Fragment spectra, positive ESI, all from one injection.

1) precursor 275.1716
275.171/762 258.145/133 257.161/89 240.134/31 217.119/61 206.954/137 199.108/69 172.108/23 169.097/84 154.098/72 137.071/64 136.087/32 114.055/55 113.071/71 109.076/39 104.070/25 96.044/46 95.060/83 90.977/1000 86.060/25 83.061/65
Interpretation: Losses from the precursor: NH3 to 258.145. Small ions: 169.097 C8H13N2O2+, 154.098 C7H12N3O+, 137.071 C7H9N2O+, 114.055 C5H8NO2+, 113.071 C5H9N2O+, 95.060 C5H7N2+, 83.061 C4H7N2+. It comes off at 0.6 min.

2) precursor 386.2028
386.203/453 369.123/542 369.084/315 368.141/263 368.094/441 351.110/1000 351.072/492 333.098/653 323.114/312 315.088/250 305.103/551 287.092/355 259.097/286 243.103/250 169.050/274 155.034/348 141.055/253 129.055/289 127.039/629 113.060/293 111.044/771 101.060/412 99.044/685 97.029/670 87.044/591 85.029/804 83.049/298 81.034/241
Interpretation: Small ions: 155.034 C7H7O4+, 141.055 C7H9O3+, 129.055 C6H9O3+, 127.039 C6H7O3+, 113.060 C6H9O2+, 111.044 C6H7O2+, 101.060 C5H9O2+, 99.044 C5H7O2+, 97.029 C5H5O2+, 87.044 C4H7O2+, 85.029 C4H5O2+, 83.049 C5H7O+, 81.034 C5H5O+. It comes off at 1.0 min.

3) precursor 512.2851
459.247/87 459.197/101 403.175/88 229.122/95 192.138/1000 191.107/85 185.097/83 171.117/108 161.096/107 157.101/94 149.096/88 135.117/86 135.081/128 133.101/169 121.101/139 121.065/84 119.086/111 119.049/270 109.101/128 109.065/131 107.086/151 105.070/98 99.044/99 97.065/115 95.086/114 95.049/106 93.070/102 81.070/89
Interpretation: Ion formula probably C26H42NO9+. It comes off at 7.9 min.
Fragment ions: 81.070 C6H9+; 93.070 C7H9+; 95.049 C6H7O+; 95.086 C7H11+; 97.065 C6H9O+; 99.044 C5H7O2+; 105.070 C8H9+; 107.086 C8H11+; 109.065 C7H9O+; 109.101 C8H13+; 119.049 C8H7O+; 119.086 C9H11+; 121.065 C8H9O+; 121.101 C9H13+; 133.101 C10H13+; 135.081 C9H11O+; 135.117 C10H15+; 149.096 C10H13O+; 157.101 C12H13+; 161.096 C11H13O+; 171.117 C13H15+; 185.097 C13H13O+; 191.107 C12H15O2+; 192.138 C12H18NO+; 229.122 C15H17O2+

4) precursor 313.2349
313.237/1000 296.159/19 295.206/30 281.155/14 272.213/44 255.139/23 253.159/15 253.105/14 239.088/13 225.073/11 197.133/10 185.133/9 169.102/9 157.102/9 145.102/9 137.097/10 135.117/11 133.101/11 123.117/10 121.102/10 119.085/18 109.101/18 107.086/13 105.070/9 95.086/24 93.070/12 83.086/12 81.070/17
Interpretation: Ion formula C16H34NaO4+; adduct and structure open. Another ion of the same compound would help confirm this. It comes off at 10.5 min.

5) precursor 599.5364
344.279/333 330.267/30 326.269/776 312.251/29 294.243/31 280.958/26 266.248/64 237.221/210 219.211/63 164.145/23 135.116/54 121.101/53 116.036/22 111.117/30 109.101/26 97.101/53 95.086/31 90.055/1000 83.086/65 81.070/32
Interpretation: Tentatively 2-(9-hexadecanoyloxyheptadecanoylamino)acetic acid, CCCCCCCCCCCCCCCC(=O)OC(CCCCCCCC)CCCCCCCC(=O)NCC(=O)O or a related isomer (C35H67NO5, [M+NH4]+). It comes off at 11.9 min.
Fragment ions: 83.086 C6H11+; 90.055 C3H8NO2+; 97.101 C7H13+; 121.101 C9H13+; 135.116 C10H15+; 219.211 C16H27+; 237.221 C16H29O+; 266.248 C17H32NO+; 326.269 C19H36NO3+; 344.279 C19H38NO4+

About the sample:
Source given for the study: environmental samples
MS platform: Q Exactive
Study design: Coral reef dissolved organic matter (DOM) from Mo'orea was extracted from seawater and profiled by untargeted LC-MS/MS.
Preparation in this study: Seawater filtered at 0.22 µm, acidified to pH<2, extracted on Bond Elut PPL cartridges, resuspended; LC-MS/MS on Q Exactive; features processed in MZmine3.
Setting: coral reef, Mo'orea
Method: Q Exactive LC-MS/MS, PPL extract
Material: seawater DOM (PPL extract)
Study: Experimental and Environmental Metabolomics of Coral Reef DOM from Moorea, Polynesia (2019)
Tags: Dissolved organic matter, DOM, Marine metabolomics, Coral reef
